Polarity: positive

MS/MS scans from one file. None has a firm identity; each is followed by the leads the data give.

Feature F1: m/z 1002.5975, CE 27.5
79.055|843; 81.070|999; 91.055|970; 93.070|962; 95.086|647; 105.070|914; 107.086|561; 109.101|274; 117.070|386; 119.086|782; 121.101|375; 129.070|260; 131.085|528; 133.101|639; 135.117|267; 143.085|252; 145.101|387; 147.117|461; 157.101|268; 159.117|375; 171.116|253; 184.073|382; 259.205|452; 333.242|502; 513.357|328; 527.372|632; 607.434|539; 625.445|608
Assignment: By mass alone: 171.116 C13H15+, 159.117 C12H15+, 157.101 C12H13+, 147.117 C11H15+, 145.101 C11H13+, 143.085 C11H11+, 135.117 C10H15+, 133.101 C10H13+, 131.085 C10H11+, 129.070 C10H9+, 121.101 C9H13+, 119.086 C9H11+, 117.070 C9H9+, 109.101 C8H13+, 107.086 C8H11+, 105.070 C8H9+, 95.086 C7H11+, 93.070 C7H9+, 91.055 C7H7+, 81.070 C6H9+, 79.055 C6H7+.

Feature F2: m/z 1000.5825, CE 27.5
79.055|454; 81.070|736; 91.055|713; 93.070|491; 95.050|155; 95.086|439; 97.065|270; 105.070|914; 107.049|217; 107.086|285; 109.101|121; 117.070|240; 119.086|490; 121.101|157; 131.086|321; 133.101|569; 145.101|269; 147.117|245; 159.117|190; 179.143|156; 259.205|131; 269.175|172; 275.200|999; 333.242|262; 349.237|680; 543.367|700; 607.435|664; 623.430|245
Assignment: Best ion formula, uncertain: C51H86NO18+.
Peak formulas, by exact mass: 79.055: C6H7+; 81.070: C6H9+; 91.055: C7H7+; 93.070: C7H9+; 95.050: C6H7O+; 95.086: C7H11+; 97.065: C6H9O+; 105.070: C8H9+; 107.049: C7H7O+; 107.086: C8H11+; 109.101: C8H13+; 117.070: C9H9+; 119.086: C9H11+; 121.101: C9H13+; 131.086: C10H11+; 133.101: C10H13+; 145.101: C11H13+; 147.117: C11H15+; 159.117: C12H15+; 179.143: C12H19O+; 259.205: C18H27O+; 269.175: C15H25O4+; 275.200: C18H27O2+; 333.242: C21H33O3+; 349.237: C21H33O4+; 607.435: C39H59O5+; 623.430: C39H59O6+

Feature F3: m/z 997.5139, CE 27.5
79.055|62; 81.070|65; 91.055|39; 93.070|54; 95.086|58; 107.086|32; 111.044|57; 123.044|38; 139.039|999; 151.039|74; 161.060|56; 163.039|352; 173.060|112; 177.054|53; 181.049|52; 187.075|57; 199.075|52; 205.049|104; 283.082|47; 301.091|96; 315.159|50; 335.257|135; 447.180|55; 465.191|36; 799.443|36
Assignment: By mass alone: 139.039 C7H7O3+, 111.044 C6H7O2+, 95.086 C7H11+, 93.070 C7H9+, 81.070 C6H9+, 79.055 C6H7+.

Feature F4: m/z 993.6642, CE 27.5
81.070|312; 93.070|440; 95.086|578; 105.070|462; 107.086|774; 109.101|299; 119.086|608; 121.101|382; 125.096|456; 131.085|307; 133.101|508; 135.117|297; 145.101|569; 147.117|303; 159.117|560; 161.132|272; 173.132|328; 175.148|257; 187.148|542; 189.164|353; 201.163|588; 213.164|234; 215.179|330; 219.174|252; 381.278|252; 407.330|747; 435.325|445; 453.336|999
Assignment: By mass alone: 173.132 C13H17+, 161.132 C12H17+, 159.117 C12H15+, 147.117 C11H15+, 145.101 C11H13+, 135.117 C10H15+, 133.101 C10H13+, 131.085 C10H11+, 125.096 C8H13O+, 121.101 C9H13+, 119.086 C9H11+, 109.101 C8H13+, 107.086 C8H11+, 105.070 C8H9+, 95.086 C7H11+, 93.070 C7H9+, 81.070 C6H9+.

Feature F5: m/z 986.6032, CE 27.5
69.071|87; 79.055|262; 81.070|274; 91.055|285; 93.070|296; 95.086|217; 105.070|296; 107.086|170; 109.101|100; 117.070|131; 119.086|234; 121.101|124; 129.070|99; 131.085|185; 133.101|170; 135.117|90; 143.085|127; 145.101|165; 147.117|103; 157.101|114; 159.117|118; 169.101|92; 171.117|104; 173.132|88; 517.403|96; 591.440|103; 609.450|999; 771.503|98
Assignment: By mass alone: 173.132 C13H17+, 171.117 C13H15+, 169.101 C13H13+, 159.117 C12H15+, 157.101 C12H13+, 147.117 C11H15+, 145.101 C11H13+, 143.085 C11H11+, 135.117 C10H15+, 133.101 C10H13+, 131.085 C10H11+, 129.070 C10H9+, 121.101 C9H13+, 119.086 C9H11+, 117.070 C9H9+, 109.101 C8H13+, 107.086 C8H11+, 105.070 C8H9+, 95.086 C7H11+, 93.070 C7H9+, 91.055 C7H7+, 81.070 C6H9+, 79.055 C6H7+.

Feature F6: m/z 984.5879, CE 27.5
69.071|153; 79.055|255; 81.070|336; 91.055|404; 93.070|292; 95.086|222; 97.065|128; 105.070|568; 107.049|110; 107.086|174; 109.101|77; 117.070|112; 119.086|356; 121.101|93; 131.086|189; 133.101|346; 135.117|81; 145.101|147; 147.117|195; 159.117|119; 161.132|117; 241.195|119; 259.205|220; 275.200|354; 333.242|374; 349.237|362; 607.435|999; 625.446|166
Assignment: By mass alone: 161.132 C12H17+, 159.117 C12H15+, 147.117 C11H15+, 145.101 C11H13+, 135.117 C10H15+, 133.101 C10H13+, 131.086 C10H11+, 121.101 C9H13+, 119.086 C9H11+, 117.070 C9H9+, 109.101 C8H13+, 107.086 C8H11+, 107.049 C7H7O+, 105.070 C8H9+, 97.065 C6H9O+, 95.086 C7H11+, 93.070 C7H9+, 91.055 C7H7+, 81.070 C6H9+, 79.055 C6H7+.

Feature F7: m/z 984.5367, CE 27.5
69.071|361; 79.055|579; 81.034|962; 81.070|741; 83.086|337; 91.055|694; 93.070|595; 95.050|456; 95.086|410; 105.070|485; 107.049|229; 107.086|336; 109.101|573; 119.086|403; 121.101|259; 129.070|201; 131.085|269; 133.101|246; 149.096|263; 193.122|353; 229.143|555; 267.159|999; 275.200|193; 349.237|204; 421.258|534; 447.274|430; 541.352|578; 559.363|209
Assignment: By mass alone: 149.096 C10H13O+, 133.101 C10H13+, 131.085 C10H11+, 129.070 C10H9+, 121.101 C9H13+, 119.086 C9H11+, 109.101 C8H13+, 107.086 C8H11+, 107.049 C7H7O+, 105.070 C8H9+, 95.086 C7H11+, 95.050 C6H7O+, 93.070 C7H9+, 91.055 C7H7+, 83.086 C6H11+, 81.070 C6H9+, 81.034 C5H5O+, 79.055 C6H7+.

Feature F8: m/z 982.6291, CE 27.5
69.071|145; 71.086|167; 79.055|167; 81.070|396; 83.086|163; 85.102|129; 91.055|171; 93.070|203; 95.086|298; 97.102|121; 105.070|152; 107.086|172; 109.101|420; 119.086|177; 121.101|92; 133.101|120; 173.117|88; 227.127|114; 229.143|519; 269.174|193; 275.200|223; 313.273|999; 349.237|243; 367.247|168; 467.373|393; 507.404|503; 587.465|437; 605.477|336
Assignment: By mass alone: 173.117 C9H17O3+, 133.101 C10H13+, 121.101 C9H13+, 119.086 C9H11+, 109.101 C8H13+, 107.086 C8H11+, 105.070 C8H9+, 97.102 C7H13+, 95.086 C7H11+, 93.070 C7H9+, 91.055 C7H7+, 85.102 C6H13+, 83.086 C6H11+, 81.070 C6H9+, 79.055 C6H7+, 71.086 C5H11+, 69.071 C5H9+.

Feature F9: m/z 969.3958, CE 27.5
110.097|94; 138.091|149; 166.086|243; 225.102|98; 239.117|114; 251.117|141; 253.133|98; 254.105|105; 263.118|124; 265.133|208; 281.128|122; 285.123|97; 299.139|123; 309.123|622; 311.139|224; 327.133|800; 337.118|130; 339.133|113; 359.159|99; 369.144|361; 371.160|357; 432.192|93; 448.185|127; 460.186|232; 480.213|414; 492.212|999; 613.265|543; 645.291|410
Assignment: Losses from the precursor: C12H20O10 to 645.291. By mass alone: 138.091 C8H12NO+, 110.097 C7H12N+.

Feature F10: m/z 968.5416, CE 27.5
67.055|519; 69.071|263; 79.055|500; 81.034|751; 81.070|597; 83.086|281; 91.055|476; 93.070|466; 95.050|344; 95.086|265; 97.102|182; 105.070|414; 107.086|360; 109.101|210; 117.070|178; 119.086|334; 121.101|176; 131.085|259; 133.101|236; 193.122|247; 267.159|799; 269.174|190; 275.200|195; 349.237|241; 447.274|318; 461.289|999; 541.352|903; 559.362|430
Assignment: By mass alone: 133.101 C10H13+, 131.085 C10H11+, 121.101 C9H13+, 119.086 C9H11+, 117.070 C9H9+, 109.101 C8H13+, 107.086 C8H11+, 105.070 C8H9+, 97.102 C7H13+, 95.086 C7H11+, 95.050 C6H7O+, 93.070 C7H9+, 91.055 C7H7+, 83.086 C6H11+, 81.070 C6H9+, 81.034 C5H5O+, 79.055 C6H7+, 69.071 C5H9+.

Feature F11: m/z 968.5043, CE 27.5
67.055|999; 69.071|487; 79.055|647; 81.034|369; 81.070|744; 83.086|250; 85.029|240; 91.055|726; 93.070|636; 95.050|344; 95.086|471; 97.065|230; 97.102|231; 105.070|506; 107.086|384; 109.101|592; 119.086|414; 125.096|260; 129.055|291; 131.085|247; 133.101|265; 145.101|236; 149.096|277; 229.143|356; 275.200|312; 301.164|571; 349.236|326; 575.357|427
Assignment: By mass alone: 149.096 C10H13O+, 145.101 C11H13+, 133.101 C10H13+, 131.085 C10H11+, 129.055 C6H9O3+, 125.096 C8H13O+, 119.086 C9H11+, 109.101 C8H13+, 107.086 C8H11+, 105.070 C8H9+, 97.102 C7H13+, 97.065 C6H9O+, 95.086 C7H11+, 95.050 C6H7O+, 93.070 C7H9+, 91.055 C7H7+, 85.029 C4H5O2+, 83.086 C6H11+, 81.070 C6H9+, 81.034 C5H5O+, 79.055 C6H7+, 69.071 C5H9+, 67.055 C5H7+.

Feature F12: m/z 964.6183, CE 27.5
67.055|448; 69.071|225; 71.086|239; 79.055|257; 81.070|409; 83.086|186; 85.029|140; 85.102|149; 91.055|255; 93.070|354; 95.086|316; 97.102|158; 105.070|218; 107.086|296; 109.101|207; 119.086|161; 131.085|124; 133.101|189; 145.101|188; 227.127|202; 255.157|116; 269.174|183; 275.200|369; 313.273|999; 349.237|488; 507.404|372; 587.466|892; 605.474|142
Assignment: By mass alone: 145.101 C11H13+, 133.101 C10H13+, 131.085 C10H11+, 119.086 C9H11+, 109.101 C8H13+, 107.086 C8H11+, 105.070 C8H9+, 97.102 C7H13+, 95.086 C7H11+, 93.070 C7H9+, 91.055 C7H7+, 85.102 C6H13+, 85.029 C4H5O2+, 83.086 C6H11+, 81.070 C6H9+, 79.055 C6H7+, 71.086 C5H11+, 69.071 C5H9+.

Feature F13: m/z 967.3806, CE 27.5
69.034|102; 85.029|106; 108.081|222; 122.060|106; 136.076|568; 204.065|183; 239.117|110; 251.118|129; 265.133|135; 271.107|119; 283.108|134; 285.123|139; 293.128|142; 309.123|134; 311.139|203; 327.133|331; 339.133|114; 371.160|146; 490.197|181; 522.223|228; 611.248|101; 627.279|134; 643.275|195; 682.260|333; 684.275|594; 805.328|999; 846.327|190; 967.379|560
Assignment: Losses from the precursor: C6H10O5 to 805.328, C12H20O10 to 643.275. By mass alone: 136.076 C8H10NO+, 122.060 C7H8NO+, 108.081 C7H10N+, 85.029 C4H5O2+.

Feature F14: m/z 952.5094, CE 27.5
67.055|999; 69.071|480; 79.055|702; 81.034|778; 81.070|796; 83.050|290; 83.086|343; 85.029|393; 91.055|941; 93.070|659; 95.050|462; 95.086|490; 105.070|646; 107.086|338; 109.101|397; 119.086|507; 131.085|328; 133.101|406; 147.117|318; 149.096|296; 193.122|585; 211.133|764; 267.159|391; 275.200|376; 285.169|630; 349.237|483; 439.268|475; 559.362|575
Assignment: By mass alone: 149.096 C10H13O+, 147.117 C11H15+, 133.101 C10H13+, 131.085 C10H11+, 119.086 C9H11+, 109.101 C8H13+, 107.086 C8H11+, 105.070 C8H9+, 95.086 C7H11+, 95.050 C6H7O+, 93.070 C7H9+, 91.055 C7H7+, 85.029 C4H5O2+, 83.086 C6H11+, 83.050 C5H7O+, 81.070 C6H9+, 81.034 C5H5O+, 79.055 C6H7+, 69.071 C5H9+, 67.055 C5H7+.

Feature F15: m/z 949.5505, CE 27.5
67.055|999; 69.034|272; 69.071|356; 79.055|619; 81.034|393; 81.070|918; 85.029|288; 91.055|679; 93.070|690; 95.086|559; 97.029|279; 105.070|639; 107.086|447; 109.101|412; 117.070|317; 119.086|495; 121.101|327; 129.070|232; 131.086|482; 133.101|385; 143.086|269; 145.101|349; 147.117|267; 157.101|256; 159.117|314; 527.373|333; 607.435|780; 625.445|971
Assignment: Losses from the precursor: C12H20O10 to 625.445. By mass alone: 159.117 C12H15+, 157.101 C12H13+, 147.117 C11H15+, 145.101 C11H13+, 143.086 C11H11+, 133.101 C10H13+, 131.086 C10H11+, 129.070 C10H9+, 121.101 C9H13+, 119.086 C9H11+, 117.070 C9H9+, 109.101 C8H13+, 107.086 C8H11+, 105.070 C8H9+, 97.029 C5H5O2+, 95.086 C7H11+, 93.070 C7H9+, 91.055 C7H7+, 85.029 C4H5O2+, 81.070 C6H9+, 81.034 C5H5O+, 79.055 C6H7+, 69.034 C4H5O+.
